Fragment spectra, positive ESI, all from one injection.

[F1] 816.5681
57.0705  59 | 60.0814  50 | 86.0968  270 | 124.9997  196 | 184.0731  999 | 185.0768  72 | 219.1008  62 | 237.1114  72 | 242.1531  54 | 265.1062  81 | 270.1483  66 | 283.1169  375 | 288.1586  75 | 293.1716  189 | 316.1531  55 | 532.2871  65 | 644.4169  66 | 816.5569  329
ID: By mass alone: 86.0968 C5H12N+, 60.0814 C3H10N+, 57.0705 C4H9+. Retention time: 249 s.

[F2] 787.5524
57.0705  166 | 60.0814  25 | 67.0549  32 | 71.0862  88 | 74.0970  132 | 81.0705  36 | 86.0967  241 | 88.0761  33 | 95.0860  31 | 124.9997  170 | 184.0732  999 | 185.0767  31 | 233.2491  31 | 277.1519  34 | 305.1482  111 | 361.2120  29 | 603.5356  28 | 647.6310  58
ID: By mass alone: 86.0967 C5H12N+, 74.0970 C4H12N+, 71.0862 C5H11+, 57.0705 C4H9+. Retention time: 250 s.

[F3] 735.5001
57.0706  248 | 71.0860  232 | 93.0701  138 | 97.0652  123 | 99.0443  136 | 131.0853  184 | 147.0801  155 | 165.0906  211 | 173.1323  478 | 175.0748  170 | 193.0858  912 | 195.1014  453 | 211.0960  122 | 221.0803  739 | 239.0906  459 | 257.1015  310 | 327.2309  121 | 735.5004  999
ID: By mass alone: 173.1323 C13H17+, 131.0853 C10H11+, 93.0701 C7H9+, 71.0860 C5H11+, 57.0706 C4H9+. Candidate ion formulas, none certain: C42H71O10+ (97% of fragment height). Retention time: 251 s.

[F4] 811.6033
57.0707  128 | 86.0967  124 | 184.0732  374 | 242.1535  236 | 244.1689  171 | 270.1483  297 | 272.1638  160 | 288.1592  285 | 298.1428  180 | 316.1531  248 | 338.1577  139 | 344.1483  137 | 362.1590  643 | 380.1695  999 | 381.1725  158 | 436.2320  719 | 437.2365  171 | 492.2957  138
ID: Ion formula probably C46H85NO8P+. What was isolated is the M+1 isotope of that ion. Retention time: 251 s.

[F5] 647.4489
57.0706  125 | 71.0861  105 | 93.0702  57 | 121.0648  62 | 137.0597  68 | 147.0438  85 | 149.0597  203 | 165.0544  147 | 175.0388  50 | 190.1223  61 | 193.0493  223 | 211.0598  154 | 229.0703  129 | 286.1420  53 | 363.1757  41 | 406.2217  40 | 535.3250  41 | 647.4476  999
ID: Ion C36H64NaO8+, likely [M+Na]+ of C36H64O8; structure open. Another ion of the same compound would help confirm this. Estimated probability 0.72. Retention time: 251 s.

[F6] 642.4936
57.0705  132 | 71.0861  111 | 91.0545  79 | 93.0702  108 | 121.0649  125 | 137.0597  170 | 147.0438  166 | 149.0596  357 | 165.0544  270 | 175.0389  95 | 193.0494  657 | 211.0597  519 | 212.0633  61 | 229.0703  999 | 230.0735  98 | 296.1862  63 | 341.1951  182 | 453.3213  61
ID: Ion C36H68NO8+, likely [M+NH4]+ of C36H64O8; structure open. Estimated probability 0.76. Retention time: 252 s.

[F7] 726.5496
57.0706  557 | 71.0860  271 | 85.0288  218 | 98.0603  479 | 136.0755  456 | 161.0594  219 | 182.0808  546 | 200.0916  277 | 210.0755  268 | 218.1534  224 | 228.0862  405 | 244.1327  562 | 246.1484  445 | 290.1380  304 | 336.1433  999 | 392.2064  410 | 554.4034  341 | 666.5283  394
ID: Losses from the precursor: C2H4O2 to 666.5283. Candidate ion formulas, none certain: C41H76NO9+ (100% of fragment height). The first would be C41H75NO9 as [M+H]+. If C41H76NO9+: peaks explained: 336.1433 C17H22NO6+, 244.1327 C15H18NO2+, 57.0706 C4H9+. Retention time: 253 s.

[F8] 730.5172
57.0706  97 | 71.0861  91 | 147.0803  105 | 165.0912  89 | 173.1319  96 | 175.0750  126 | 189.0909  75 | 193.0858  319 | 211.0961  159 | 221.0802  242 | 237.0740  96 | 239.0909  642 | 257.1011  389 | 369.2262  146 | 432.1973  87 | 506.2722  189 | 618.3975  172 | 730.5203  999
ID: By mass alone: 173.1319 C13H17+, 71.0861 C5H11+, 57.0706 C4H9+. Retention time: 253 s.

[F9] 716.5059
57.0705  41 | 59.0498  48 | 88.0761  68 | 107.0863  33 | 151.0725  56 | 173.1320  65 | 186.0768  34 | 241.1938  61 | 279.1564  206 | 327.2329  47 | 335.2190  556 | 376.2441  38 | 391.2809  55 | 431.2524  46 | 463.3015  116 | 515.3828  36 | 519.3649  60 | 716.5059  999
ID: By mass alone: 173.1320 C13H17+, 107.0863 C8H11+, 88.0761 C4H10NO+, 59.0498 C3H7O+, 57.0705 C4H9+. Retention time: 253 s.

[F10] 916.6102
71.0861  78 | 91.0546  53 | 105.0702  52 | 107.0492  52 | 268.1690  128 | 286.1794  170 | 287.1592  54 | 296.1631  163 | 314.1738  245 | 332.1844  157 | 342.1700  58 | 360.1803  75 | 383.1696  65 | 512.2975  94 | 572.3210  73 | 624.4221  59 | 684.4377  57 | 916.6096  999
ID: By mass alone: 105.0702 C8H9+, 91.0546 C7H7+, 71.0861 C5H11+. Possible markers: 91.0546 (benzyl or tropylium). Retention time: 254 s.

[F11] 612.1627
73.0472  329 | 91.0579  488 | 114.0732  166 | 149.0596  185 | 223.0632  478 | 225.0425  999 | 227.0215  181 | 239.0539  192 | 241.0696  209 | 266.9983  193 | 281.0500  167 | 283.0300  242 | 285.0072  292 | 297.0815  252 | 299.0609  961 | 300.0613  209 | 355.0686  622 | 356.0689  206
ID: No annotation. Retention time: 255 s.

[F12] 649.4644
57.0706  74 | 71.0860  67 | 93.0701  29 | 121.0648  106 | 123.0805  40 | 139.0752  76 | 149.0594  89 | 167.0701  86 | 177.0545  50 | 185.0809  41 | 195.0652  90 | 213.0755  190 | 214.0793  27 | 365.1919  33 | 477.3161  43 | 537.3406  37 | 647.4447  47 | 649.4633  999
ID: By mass alone: 93.0701 C7H9+, 71.0860 C5H11+, 57.0706 C4H9+. Retention time: 255 s.

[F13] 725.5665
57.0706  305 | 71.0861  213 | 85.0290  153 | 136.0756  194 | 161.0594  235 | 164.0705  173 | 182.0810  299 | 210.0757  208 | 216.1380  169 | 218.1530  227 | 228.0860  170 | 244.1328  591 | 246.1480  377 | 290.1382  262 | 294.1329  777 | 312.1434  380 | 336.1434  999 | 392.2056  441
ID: By mass alone: 85.0290 C4H5O2+, 71.0861 C5H11+, 57.0706 C4H9+. Candidate ion formulas, none certain: C41H77N2O8+ (100% of fragment height). Retention time: 255 s.

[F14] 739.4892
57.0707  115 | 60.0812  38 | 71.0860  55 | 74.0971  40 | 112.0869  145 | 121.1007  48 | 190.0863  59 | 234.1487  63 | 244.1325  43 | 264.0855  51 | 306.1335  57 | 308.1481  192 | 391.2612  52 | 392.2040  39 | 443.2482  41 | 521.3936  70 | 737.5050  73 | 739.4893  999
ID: By mass alone: 121.1007 C9H13+, 112.0869 C5H10N3+, 74.0971 C4H12N+, 71.0860 C5H11+, 57.0707 C4H9+. Retention time: 256 s.

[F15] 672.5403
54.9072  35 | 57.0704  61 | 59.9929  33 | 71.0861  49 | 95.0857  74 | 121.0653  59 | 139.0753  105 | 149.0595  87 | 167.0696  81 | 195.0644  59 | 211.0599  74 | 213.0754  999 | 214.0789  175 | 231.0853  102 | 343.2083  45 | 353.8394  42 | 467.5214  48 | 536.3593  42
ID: By mass alone: 121.0653 C8H9O+, 95.0857 C7H11+, 57.0704 C4H9+. Retention time: 256 s.

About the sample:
MS platform: Q Exactive Plus
Study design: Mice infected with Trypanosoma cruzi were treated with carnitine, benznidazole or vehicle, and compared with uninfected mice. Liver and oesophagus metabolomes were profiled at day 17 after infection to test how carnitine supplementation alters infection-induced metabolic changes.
Run type: blank
Method: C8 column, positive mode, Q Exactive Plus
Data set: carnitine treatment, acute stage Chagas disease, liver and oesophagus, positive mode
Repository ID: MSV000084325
